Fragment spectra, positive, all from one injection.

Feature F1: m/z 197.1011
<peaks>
moz: 138.0525, RelativeIntensity: 100, id: C5H9NNaO2+ loss of CH5N3
moz: 153.0634, RelativeIntensity: 89, id: C5H10N2NaO2+ loss of CH4N2
moz: 179.0903, RelativeIntensity: 54, id: C6H12N4NaO+ loss of H2O
moz: 181.0589, RelativeIntensity: 46
moz: 137.0685, RelativeIntensity: 33, id: C5H10N2NaO+ loss of CH4N2O
moz: 155.0790, RelativeIntensity: 27, id: C5H12N2NaO2+ loss of CH2N2
moz: 180.0741, RelativeIntensity: 22, id: C6H11N3NaO2+ loss of NH3
moz: 152.0706, RelativeIntensity: 17
moz: 73.0286, RelativeIntensity: 14, id: C3H5O2+
moz: 84.0809, RelativeIntensity: 13, id: C5H10N+
moz: 197.1005, RelativeIntensity: 12, id: precursor
moz: 72.0810, RelativeIntensity: 11, id: C4H10N+
moz: 143.0189, RelativeIntensity: 10
moz: 162.0641, RelativeIntensity: 9
moz: 173.0293, RelativeIntensity: 9
moz: 155.0189, RelativeIntensity: 9
moz: 85.0285, RelativeIntensity: 8, id: C4H5O2+
moz: 154.0499, RelativeIntensity: 7
moz: 86.0965, RelativeIntensity: 6, id: C5H12N+
moz: 139.0393, RelativeIntensity: 6
moz: 110.0712, RelativeIntensity: 6, id: C5H8N3+ loss of CH6NNaO2
moz: 131.0188, RelativeIntensity: 5
</peaks>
Best ion formula, uncertain: C6H14N4NaO2+. Retention time: 0.3 min.
Candidates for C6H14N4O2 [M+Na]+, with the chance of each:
Arginine, NC(N)=NCCCC(N)C(=O)O, p=46%
other, p=54%

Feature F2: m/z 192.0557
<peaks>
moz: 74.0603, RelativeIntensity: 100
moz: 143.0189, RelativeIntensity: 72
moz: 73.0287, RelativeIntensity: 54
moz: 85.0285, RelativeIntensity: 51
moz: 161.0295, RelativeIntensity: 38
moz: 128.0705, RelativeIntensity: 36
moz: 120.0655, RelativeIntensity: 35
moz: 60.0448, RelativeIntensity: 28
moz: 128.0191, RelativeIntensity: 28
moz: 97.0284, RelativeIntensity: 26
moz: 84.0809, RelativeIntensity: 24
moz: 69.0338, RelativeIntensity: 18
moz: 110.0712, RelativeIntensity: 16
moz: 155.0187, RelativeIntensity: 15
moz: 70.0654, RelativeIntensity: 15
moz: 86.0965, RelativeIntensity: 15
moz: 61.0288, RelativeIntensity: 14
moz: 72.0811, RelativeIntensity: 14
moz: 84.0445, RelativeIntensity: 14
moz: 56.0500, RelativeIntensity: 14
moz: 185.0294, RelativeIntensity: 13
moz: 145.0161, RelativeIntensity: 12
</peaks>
By mass alone: 72.0811 C4H10N+, 70.0654 C4H8N+, 61.0288 C2H5O2+, 60.0448 C2H6NO+, 56.0500 C3H6N+. Commonly read as 70.0654 (proline immonium), though other structures fit. Retention time: 0.3 min.

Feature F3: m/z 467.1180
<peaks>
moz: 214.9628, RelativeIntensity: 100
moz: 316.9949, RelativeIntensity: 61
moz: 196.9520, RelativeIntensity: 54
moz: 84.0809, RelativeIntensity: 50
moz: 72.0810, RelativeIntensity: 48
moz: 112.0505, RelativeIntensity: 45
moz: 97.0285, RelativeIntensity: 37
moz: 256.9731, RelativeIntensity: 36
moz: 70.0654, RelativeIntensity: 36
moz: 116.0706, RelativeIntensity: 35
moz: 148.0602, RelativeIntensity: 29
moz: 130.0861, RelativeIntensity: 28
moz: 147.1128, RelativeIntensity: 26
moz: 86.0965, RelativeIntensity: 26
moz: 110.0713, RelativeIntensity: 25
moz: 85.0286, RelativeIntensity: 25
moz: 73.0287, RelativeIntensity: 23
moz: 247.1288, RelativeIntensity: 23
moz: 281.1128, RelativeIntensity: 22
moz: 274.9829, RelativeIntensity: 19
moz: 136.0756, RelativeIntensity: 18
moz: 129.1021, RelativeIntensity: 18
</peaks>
By mass alone: 116.0706 C5H10NO2+, 86.0965 C5H12N+, 85.0286 C4H5O2+, 84.0809 C5H10N+, 73.0287 C3H5O2+, 72.0810 C4H10N+, 70.0654 C4H8N+. Commonly read as 86.0965 (leucine or isoleucine immonium), 84.0809 (lysine or pipecolate immonium), 70.0654 (proline immonium), though other structures fit. Retention time: 0.3 min.

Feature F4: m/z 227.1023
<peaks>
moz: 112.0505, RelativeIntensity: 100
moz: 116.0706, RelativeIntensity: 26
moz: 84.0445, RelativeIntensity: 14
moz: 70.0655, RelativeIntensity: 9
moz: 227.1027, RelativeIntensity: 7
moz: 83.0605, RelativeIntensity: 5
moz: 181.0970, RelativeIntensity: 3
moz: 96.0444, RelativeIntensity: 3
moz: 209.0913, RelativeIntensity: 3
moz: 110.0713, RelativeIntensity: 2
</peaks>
Ion C10H15N2O4+, likely [M+H]+ of C10H14N2O4; structure open. Retention time: 0.3 min.

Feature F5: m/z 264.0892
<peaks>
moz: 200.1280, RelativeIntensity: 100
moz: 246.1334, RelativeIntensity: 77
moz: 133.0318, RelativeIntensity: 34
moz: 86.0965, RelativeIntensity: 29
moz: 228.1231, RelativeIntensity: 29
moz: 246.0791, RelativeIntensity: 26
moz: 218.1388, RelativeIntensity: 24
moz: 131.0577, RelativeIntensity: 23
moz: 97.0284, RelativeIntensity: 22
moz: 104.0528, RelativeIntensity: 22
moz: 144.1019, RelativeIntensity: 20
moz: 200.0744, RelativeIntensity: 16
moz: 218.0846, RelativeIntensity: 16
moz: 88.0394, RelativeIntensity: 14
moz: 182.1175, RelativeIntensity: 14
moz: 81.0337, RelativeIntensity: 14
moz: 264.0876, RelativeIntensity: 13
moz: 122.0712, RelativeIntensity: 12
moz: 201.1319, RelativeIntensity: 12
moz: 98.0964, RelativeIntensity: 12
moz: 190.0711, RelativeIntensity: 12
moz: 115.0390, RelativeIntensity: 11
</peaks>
Mass differences fit H2O to 246.0791, CH2O2 to 218.0846, CH2O2 + H2O to 200.0744. By mass alone: 115.0390 C5H7O3+, 98.0964 C6H12N+, 88.0394 C3H6NO2+, 86.0965 C5H12N+. Commonly read as 86.0965 (leucine or isoleucine immonium), though other structures fit. Retention time: 0.4 min.

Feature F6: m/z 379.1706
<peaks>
moz: 325.1382, RelativeIntensity: 100, id: C15H21N2O6+ loss of 3 H2O
moz: 150.0914, RelativeIntensity: 49, id: C9H12NO+
moz: 186.1124, RelativeIntensity: 34, id: C9H16NO3+
moz: 86.0965, RelativeIntensity: 33, id: C5H12N+
moz: 164.1070, RelativeIntensity: 33, id: C10H14NO+
moz: 200.1280, RelativeIntensity: 33, id: C10H18NO3+
moz: 295.1283, RelativeIntensity: 31, id: C14H19N2O5+ loss of CH8O4
moz: 116.0706, RelativeIntensity: 24, id: C5H10NO2+
moz: 152.0569, RelativeIntensity: 24
moz: 324.1559, RelativeIntensity: 24
moz: 72.0811, RelativeIntensity: 22, id: C4H10N+
moz: 343.1498, RelativeIntensity: 19, id: C15H23N2O7+ loss of 2 H2O
moz: 326.1416, RelativeIntensity: 18
moz: 361.1605, RelativeIntensity: 15, id: C15H25N2O8+ loss of H2O
moz: 84.0809, RelativeIntensity: 14, id: C5H10N+
moz: 132.1019, RelativeIntensity: 14, id: C6H14NO2+
moz: 97.0285, RelativeIntensity: 11, id: C5H5O2+
moz: 96.0444, RelativeIntensity: 11, id: C5H6NO+
moz: 307.1285, RelativeIntensity: 11, id: C15H19N2O5+ loss of H8O4
moz: 211.0721, RelativeIntensity: 9
moz: 70.0655, RelativeIntensity: 8, id: C4H8N+
moz: 226.0708, RelativeIntensity: 8
</peaks>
Ion C15H27N2O9+, likely [M+H]+ of C15H26N2O9; structure open. Retention time: 0.4 min.
Candidates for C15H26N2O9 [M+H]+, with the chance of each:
CC(C)C(NCC1(O)OCC(O)C1O)C(=O)NC(CCC(=O)O)C(=O)O (in silico), p=17%
other, p=83%

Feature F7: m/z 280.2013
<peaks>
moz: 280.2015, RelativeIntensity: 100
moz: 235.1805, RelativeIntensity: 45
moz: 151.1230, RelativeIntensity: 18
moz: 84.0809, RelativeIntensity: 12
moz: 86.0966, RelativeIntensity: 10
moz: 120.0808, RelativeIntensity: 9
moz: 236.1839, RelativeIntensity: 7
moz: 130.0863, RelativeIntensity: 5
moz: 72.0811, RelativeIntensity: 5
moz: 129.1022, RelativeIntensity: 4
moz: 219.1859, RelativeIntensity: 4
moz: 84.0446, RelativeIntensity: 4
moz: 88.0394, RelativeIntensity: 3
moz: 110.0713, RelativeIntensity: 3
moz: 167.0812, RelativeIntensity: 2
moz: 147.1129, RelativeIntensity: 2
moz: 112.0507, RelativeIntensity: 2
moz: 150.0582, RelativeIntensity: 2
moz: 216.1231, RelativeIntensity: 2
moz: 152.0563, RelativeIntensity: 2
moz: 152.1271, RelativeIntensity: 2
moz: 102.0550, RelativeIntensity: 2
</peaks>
Mass differences fit CH3NO to 235.1805. By mass alone: 151.1230 C9H15N2+, 88.0394 C3H6NO2+, 86.0966 C5H12N+, 84.0809 C5H10N+, 84.0446 C4H6NO+, 72.0811 C4H10N+. Commonly read as 86.0966 (leucine or isoleucine immonium), 84.0809 (lysine or pipecolate immonium), though other structures fit. Candidate ion formulas, none certain: C15H26N3O2+ (83% of fragment height). Retention time: 0.4 min.

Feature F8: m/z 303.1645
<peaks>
moz: 110.0713, RelativeIntensity: 100, id: C5H8N3+
moz: 86.0965, RelativeIntensity: 68, id: C5H12N+
moz: 143.1179, RelativeIntensity: 53, id: C7H15N2O+
moz: 72.0811, RelativeIntensity: 44, id: C4H10N+
moz: 133.0608, RelativeIntensity: 31, id: C4H9N2O3+
moz: 141.0658, RelativeIntensity: 21, id: C6H9N2O2+
moz: 159.0765, RelativeIntensity: 19, id: C6H11N2O3+
moz: 118.0863, RelativeIntensity: 15, id: C5H12NO2+
moz: 187.0714, RelativeIntensity: 14, id: C7H11N2O4+
moz: 171.1129, RelativeIntensity: 13, id: C8H15N2O2+
moz: 84.0809, RelativeIntensity: 10, id: C5H10N+
moz: 158.0925, RelativeIntensity: 10, id: C6H12N3O2+
moz: 116.0706, RelativeIntensity: 10, id: C5H10NO2+
moz: 186.0875, RelativeIntensity: 8, id: C7H12N3O3+
moz: 156.0768, RelativeIntensity: 8, id: C6H10N3O2+
moz: 87.0554, RelativeIntensity: 8, id: C3H7N2O+
moz: 70.0655, RelativeIntensity: 8, id: C4H8N+
moz: 187.1074, RelativeIntensity: 8, id: C8H15N2O3+
moz: 129.1021, RelativeIntensity: 7, id: C6H13N2O+
moz: 84.0445, RelativeIntensity: 7, id: C4H6NO+
moz: 285.1310, RelativeIntensity: 6
moz: 102.0550, RelativeIntensity: 6, id: C4H8NO2+
</peaks>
Ion C12H23N4O5+, likely [M+H]+ of C12H22N4O5; structure open. This scan alone may not settle the call. Retention time: 0.4 min.

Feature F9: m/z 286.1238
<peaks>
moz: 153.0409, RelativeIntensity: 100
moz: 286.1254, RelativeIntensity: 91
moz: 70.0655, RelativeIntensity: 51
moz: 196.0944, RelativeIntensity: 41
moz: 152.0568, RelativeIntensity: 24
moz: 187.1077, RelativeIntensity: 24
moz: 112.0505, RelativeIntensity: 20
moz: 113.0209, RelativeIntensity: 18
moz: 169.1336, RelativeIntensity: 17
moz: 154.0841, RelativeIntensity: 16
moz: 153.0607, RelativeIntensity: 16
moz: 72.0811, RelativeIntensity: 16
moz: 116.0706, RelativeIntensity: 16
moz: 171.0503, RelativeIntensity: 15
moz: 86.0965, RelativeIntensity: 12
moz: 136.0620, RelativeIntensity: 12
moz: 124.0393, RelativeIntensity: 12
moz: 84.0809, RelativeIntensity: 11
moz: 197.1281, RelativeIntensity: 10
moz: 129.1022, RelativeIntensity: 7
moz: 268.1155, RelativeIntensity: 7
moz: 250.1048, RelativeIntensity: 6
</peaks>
By mass alone: 116.0706 C5H10NO2+, 86.0965 C5H12N+, 84.0809 C5H10N+, 72.0811 C4H10N+, 70.0655 C4H8N+. Commonly read as 70.0655 (proline immonium), though other structures fit. Retention time: 0.5 min.

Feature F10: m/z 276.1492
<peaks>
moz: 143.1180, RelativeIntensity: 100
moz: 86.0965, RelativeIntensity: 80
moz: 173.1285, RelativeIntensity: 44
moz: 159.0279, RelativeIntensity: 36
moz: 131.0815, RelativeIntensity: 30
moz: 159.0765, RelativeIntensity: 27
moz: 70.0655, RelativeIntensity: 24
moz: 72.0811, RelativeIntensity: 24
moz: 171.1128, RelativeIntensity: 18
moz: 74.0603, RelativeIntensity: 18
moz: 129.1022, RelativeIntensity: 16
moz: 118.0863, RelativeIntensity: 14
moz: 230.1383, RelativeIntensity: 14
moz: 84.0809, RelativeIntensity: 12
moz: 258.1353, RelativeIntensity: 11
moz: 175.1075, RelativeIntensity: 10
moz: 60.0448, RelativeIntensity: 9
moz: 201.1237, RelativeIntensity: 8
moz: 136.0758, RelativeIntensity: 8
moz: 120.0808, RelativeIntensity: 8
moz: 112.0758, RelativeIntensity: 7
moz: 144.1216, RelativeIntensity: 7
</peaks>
By mass alone: 118.0863 C5H12NO2+, 86.0965 C5H12N+, 84.0809 C5H10N+, 74.0603 C3H8NO+, 72.0811 C4H10N+, 70.0655 C4H8N+, 60.0448 C2H6NO+. Commonly read as 86.0965 (leucine or isoleucine immonium), 70.0655 (proline immonium), though other structures fit. Retention time: 0.5 min.

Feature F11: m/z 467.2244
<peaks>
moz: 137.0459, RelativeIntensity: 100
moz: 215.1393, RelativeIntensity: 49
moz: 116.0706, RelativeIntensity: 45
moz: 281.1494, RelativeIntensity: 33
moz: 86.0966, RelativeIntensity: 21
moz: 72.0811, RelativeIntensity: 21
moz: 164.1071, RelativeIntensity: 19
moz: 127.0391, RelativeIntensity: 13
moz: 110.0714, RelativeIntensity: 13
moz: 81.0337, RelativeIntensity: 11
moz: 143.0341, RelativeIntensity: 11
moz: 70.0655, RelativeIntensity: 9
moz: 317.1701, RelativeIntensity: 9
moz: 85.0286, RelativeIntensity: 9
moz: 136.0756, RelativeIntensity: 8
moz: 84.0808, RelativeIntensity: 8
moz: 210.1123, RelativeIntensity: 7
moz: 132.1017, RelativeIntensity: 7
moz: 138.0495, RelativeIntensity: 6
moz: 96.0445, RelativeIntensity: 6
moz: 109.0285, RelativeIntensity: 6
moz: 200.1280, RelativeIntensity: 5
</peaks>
By mass alone: 116.0706 C5H10NO2+, 86.0966 C5H12N+, 85.0286 C4H5O2+, 84.0808 C5H10N+, 72.0811 C4H10N+, 70.0655 C4H8N+. Commonly read as 86.0966 (leucine or isoleucine immonium), though other structures fit. Retention time: 0.5 min.

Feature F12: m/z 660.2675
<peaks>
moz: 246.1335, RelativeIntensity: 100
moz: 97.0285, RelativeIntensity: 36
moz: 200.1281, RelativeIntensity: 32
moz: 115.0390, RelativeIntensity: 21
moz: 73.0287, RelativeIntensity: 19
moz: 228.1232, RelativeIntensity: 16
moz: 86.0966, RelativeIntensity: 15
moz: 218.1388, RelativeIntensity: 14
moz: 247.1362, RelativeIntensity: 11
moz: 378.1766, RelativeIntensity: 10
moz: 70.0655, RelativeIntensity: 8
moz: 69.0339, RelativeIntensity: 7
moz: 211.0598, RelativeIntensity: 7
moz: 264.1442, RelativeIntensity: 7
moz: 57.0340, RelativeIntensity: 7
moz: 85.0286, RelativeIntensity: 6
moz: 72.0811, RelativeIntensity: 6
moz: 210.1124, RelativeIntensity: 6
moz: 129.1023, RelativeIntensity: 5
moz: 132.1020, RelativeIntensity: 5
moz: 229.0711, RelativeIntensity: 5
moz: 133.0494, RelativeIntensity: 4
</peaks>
By mass alone: 115.0390 C5H7O3+, 86.0966 C5H12N+, 85.0286 C4H5O2+, 73.0287 C3H5O2+, 72.0811 C4H10N+, 70.0655 C4H8N+, 57.0340 C3H5O+. Candidate ion formulas, none certain: C26H46NO18+ (97% of fragment height). Retention time: 0.5 min.

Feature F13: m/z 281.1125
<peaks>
moz: 120.0808, RelativeIntensity: 100
moz: 150.0775, RelativeIntensity: 77
moz: 281.1114, RelativeIntensity: 15, id: precursor
moz: 136.0618, RelativeIntensity: 12
moz: 121.0842, RelativeIntensity: 9
moz: 70.0655, RelativeIntensity: 7, id: C4H8N+
moz: 234.1126, RelativeIntensity: 7
moz: 84.0809, RelativeIntensity: 7, id: C5H10N+
moz: 169.0585, RelativeIntensity: 6
moz: 86.0966, RelativeIntensity: 6, id: C5H12N+
moz: 72.0811, RelativeIntensity: 5, id: C4H10N+
moz: 210.0736, RelativeIntensity: 4
moz: 129.1021, RelativeIntensity: 3
moz: 151.0480, RelativeIntensity: 3
moz: 110.0714, RelativeIntensity: 3
moz: 166.0725, RelativeIntensity: 3
moz: 183.0741, RelativeIntensity: 3
moz: 235.1804, RelativeIntensity: 3
moz: 132.0808, RelativeIntensity: 2
moz: 131.0578, RelativeIntensity: 2
moz: 152.0319, RelativeIntensity: 2
moz: 130.0863, RelativeIntensity: 2
</peaks>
Tentatively H-phe-asp-oh, NC(Cc1ccccc1)C(=O)NC(CC(=O)O)C(=O)O or a related isomer (C13H16N2O5, [M+H]+). Retention time: 0.5 min.
Candidates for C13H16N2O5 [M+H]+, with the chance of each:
H-phe-asp-oh, NC(Cc1ccccc1)C(=O)NC(CC(=O)O)C(=O)O, p=70%
other, p=30%

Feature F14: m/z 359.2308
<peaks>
moz: 147.0765, RelativeIntensity: 100, id: C5H11N2O3+
moz: 86.0966, RelativeIntensity: 67, id: C5H12N+
moz: 130.0500, RelativeIntensity: 50, id: C5H8NO3+
moz: 72.0811, RelativeIntensity: 36, id: C4H10N+
moz: 185.1650, RelativeIntensity: 30, id: C10H21N2O+
moz: 129.1023, RelativeIntensity: 23, id: C6H13N2O+
moz: 70.0655, RelativeIntensity: 17, id: C4H8N+
moz: 84.0810, RelativeIntensity: 16, id: C5H10N+
moz: 87.0554, RelativeIntensity: 14, id: C3H7N2O+
moz: 110.0713, RelativeIntensity: 13, id: C5H8N3+
moz: 84.0446, RelativeIntensity: 12, id: C4H6NO+
moz: 166.0862, RelativeIntensity: 11, id: C9H12NO2+
moz: 260.1604, RelativeIntensity: 11, id: C11H22N3O4+ loss of C5H9NO
moz: 229.0936, RelativeIntensity: 10, id: C8H13N4O4+
moz: 212.0669, RelativeIntensity: 9
moz: 213.1600, RelativeIntensity: 9, id: C11H21N2O2+
moz: 184.0719, RelativeIntensity: 8, id: C7H10N3O3+
moz: 101.0710, RelativeIntensity: 7, id: C4H9N2O+
moz: 120.0809, RelativeIntensity: 7
moz: 116.0707, RelativeIntensity: 6, id: C5H10NO2+
moz: 326.1350, RelativeIntensity: 6
moz: 195.0403, RelativeIntensity: 6, id: C8H7N2O4+
</peaks>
Ion C16H31N4O5+, likely [M+H]+ of C16H30N4O5; structure open. Retention time: 0.6 min.
Candidates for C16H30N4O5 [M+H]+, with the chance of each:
Val-Leu-Gln, CC(C)CC(NC(=O)C(N)C(C)C)C(=O)NC(CCC(N)=O)C(=O)O, p=21%
Val-Ile-Gln, CCC(C)C(NC(=O)C(N)C(C)C)C(=O)NC(CCC(N)=O)C(=O)O, p=12%
other, p=67%

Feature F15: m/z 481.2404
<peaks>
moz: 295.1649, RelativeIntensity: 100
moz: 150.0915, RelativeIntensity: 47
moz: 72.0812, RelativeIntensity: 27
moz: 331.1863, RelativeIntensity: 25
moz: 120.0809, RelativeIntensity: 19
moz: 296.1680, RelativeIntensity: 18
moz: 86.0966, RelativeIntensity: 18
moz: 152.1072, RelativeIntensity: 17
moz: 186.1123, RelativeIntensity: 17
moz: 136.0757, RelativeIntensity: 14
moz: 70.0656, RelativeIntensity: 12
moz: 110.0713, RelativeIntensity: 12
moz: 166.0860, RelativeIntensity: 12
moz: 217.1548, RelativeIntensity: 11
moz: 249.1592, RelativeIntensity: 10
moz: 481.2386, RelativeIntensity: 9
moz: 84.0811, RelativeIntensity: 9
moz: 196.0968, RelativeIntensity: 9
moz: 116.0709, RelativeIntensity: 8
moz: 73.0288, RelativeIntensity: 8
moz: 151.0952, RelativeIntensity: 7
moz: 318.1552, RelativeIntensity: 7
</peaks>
By mass alone: 116.0709 C5H10NO2+, 86.0966 C5H12N+, 84.0811 C5H10N+, 73.0288 C3H5O2+, 72.0812 C4H10N+, 70.0656 C4H8N+. Commonly read as 86.0966 (leucine or isoleucine immonium), though other structures fit. Retention time: 0.6 min.

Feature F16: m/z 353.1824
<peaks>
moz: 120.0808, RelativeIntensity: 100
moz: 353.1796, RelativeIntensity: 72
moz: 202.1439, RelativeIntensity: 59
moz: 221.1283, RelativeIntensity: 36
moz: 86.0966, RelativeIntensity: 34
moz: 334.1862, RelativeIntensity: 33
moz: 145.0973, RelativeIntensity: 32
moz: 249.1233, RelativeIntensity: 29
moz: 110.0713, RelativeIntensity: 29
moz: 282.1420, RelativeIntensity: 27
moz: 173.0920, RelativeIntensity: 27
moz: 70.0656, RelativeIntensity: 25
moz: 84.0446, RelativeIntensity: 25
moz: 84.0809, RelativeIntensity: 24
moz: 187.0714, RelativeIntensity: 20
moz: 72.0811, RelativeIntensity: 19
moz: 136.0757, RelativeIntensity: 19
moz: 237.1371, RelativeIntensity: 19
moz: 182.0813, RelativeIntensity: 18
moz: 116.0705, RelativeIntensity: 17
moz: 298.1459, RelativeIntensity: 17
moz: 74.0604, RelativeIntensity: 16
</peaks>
By mass alone: 116.0705 C5H10NO2+, 86.0966 C5H12N+, 84.0809 C5H10N+, 84.0446 C4H6NO+, 74.0604 C3H8NO+, 72.0811 C4H10N+, 70.0656 C4H8N+. Commonly read as 86.0966 (leucine or isoleucine immonium), 84.0809 (lysine or pipecolate immonium), 84.0446 (glutamate or glutamine fragment), though other structures fit. Retention time: 0.6 min.

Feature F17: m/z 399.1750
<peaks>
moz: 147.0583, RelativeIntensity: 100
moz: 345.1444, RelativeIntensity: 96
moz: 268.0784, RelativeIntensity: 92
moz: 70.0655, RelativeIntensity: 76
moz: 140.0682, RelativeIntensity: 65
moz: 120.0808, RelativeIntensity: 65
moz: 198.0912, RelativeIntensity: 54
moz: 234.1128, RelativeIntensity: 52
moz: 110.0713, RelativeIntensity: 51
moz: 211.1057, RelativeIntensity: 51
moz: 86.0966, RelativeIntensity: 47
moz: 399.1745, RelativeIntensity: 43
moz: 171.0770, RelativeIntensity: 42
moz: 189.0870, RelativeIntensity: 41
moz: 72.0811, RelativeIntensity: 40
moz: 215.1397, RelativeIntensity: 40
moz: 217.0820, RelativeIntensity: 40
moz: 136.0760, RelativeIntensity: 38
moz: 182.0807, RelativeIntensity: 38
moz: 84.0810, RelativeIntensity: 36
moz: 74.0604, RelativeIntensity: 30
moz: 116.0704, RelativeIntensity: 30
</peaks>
Mass differences fit 3 H2O to 345.1444. By mass alone: 116.0704 C5H10NO2+, 86.0966 C5H12N+, 84.0810 C5H10N+, 74.0604 C3H8NO+, 72.0811 C4H10N+, 70.0655 C4H8N+. Commonly read as 86.0966 (leucine or isoleucine immonium), 84.0810 (lysine or pipecolate immonium), 70.0655 (proline immonium), though other structures fit. Retention time: 0.6 min.

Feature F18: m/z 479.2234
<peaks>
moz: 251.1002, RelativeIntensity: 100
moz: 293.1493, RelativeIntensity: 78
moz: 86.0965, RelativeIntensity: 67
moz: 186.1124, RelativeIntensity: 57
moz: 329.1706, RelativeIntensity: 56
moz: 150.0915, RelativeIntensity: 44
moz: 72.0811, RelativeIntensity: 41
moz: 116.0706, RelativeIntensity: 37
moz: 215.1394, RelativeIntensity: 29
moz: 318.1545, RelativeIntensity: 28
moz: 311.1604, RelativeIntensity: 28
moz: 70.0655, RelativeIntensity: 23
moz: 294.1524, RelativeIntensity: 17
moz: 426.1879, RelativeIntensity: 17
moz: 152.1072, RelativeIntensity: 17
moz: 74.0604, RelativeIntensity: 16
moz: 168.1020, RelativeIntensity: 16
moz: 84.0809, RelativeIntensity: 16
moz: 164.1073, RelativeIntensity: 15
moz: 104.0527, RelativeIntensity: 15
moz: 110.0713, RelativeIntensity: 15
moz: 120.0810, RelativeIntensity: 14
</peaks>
By mass alone: 116.0706 C5H10NO2+, 86.0965 C5H12N+, 84.0809 C5H10N+, 74.0604 C3H8NO+, 72.0811 C4H10N+, 70.0655 C4H8N+. Commonly read as 86.0965 (leucine or isoleucine immonium), 84.0809 (lysine or pipecolate immonium), 70.0655 (proline immonium), though other structures fit. Retention time: 0.6 min.

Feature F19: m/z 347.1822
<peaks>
moz: 186.1125, RelativeIntensity: 100, id: C9H16NO3+
moz: 86.0966, RelativeIntensity: 62, id: C5H12N+
moz: 293.1492, RelativeIntensity: 45, id: C15H21N2O4+ loss of 3 H2O
moz: 311.1596, RelativeIntensity: 34, id: C15H23N2O5+ loss of 2 H2O
moz: 185.1649, RelativeIntensity: 26, id: C10H21N2O+
moz: 329.1706, RelativeIntensity: 24, id: C15H25N2O6+ loss of H2O
moz: 72.0811, RelativeIntensity: 23, id: C4H10N+
moz: 150.0915, RelativeIntensity: 23, id: C9H12NO+
moz: 116.0706, RelativeIntensity: 16, id: C5H10NO2+
moz: 201.1233, RelativeIntensity: 15, id: C9H17N2O3+
moz: 204.1232, RelativeIntensity: 14, id: C9H18NO4+
moz: 168.1020, RelativeIntensity: 11, id: C9H14NO2+
moz: 215.1394, RelativeIntensity: 11, id: C10H19N2O3+
moz: 187.1161, RelativeIntensity: 9
moz: 216.0983, RelativeIntensity: 9
moz: 294.1523, RelativeIntensity: 9
moz: 60.0449, RelativeIntensity: 9, id: C2H6NO+
moz: 105.0658, RelativeIntensity: 9, id: C3H9N2O2+
moz: 213.1598, RelativeIntensity: 8, id: C11H21N2O2+
moz: 84.0809, RelativeIntensity: 7, id: C5H10N+
moz: 347.1823, RelativeIntensity: 7, id: precursor
moz: 312.1621, RelativeIntensity: 7
</peaks>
Ion C15H27N2O7+, likely [M+H]+ of C15H26N2O7; structure open. Likely class: Carboxylic acids and derivatives. Retention time: 0.6 min.

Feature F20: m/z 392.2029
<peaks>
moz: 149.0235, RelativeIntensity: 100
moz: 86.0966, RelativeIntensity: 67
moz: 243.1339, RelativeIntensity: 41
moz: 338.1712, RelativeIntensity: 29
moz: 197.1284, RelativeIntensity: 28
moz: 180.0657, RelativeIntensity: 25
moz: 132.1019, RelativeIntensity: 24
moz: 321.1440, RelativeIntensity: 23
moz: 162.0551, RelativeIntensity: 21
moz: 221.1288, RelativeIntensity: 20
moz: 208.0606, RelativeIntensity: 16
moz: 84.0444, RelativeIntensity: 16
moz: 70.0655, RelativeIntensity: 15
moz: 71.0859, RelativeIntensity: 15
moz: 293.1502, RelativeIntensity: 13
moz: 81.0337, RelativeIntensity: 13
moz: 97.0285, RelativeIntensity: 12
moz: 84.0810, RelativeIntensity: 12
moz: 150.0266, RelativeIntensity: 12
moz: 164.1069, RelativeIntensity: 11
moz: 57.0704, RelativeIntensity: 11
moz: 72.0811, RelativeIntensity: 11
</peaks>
Mass differences fit 3 H2O to 338.1712. By mass alone: 86.0966 C5H12N+, 84.0810 C5H10N+, 84.0444 C4H6NO+, 72.0811 C4H10N+, 71.0859 C5H11+, 70.0655 C4H8N+, 57.0704 C4H9+. Commonly read as 86.0966 (leucine or isoleucine immonium), 84.0444 (glutamate or glutamine fragment), 70.0655 (proline immonium), though other structures fit. Retention time: 0.7 min.

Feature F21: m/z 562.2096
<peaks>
moz: 280.1176, RelativeIntensity: 100, id: C14H18NO5+
moz: 73.0287, RelativeIntensity: 29, id: C3H5O2+
moz: 234.1126, RelativeIntensity: 28, id: C13H16NO3+
moz: 262.1073, RelativeIntensity: 21, id: C14H16NO4+
moz: 97.0285, RelativeIntensity: 20, id: C5H5O2+
moz: 86.0965, RelativeIntensity: 18, id: C5H12N+
moz: 281.1213, RelativeIntensity: 17
moz: 115.0390, RelativeIntensity: 14, id: C5H7O3+
moz: 120.0810, RelativeIntensity: 10
moz: 132.0809, RelativeIntensity: 8, id: C9H10N+
moz: 252.1229, RelativeIntensity: 8, id: C13H18NO4+
moz: 72.0812, RelativeIntensity: 8, id: C4H10N+
moz: 216.1004, RelativeIntensity: 8, id: C13H14NO2+
moz: 282.1418, RelativeIntensity: 8
moz: 138.0549, RelativeIntensity: 8, id: C7H8NO2+
moz: 70.0655, RelativeIntensity: 8, id: C4H8N+
moz: 57.0341, RelativeIntensity: 6, id: C3H5O+
moz: 217.0822, RelativeIntensity: 6
moz: 84.0445, RelativeIntensity: 6, id: C4H6NO+
moz: 69.0340, RelativeIntensity: 6, id: C4H5O+
moz: 166.0871, RelativeIntensity: 5, id: C9H12NO2+
moz: 361.1101, RelativeIntensity: 4
</peaks>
Best ion formula, uncertain: C24H36NO14+. Retention time: 0.7 min.

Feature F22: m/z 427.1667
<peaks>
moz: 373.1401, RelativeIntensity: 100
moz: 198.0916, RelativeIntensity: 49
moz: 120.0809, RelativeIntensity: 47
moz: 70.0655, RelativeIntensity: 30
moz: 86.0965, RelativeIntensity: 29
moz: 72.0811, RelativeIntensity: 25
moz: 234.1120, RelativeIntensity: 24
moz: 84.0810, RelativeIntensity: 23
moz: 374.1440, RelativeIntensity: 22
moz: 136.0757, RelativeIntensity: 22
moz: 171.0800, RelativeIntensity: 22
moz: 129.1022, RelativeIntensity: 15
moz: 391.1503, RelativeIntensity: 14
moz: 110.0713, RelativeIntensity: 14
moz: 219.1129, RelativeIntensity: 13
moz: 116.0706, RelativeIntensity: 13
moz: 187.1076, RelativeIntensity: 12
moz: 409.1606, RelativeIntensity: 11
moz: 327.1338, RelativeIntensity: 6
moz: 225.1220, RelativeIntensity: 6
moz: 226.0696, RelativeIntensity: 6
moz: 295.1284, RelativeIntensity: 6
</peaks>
By mass alone: 116.0706 C5H10NO2+, 86.0965 C5H12N+, 84.0810 C5H10N+, 72.0811 C4H10N+, 70.0655 C4H8N+. Commonly read as 86.0965 (leucine or isoleucine immonium), 84.0810 (lysine or pipecolate immonium), 70.0655 (proline immonium), though other structures fit. Retention time: 0.7 min.

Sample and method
Sample origin: Mus musculus
MS platform: Q Exactive
Strain: C57BL/6N
Material: feces
Method: C18 UHPLC, Q Exactive, positive mode
Data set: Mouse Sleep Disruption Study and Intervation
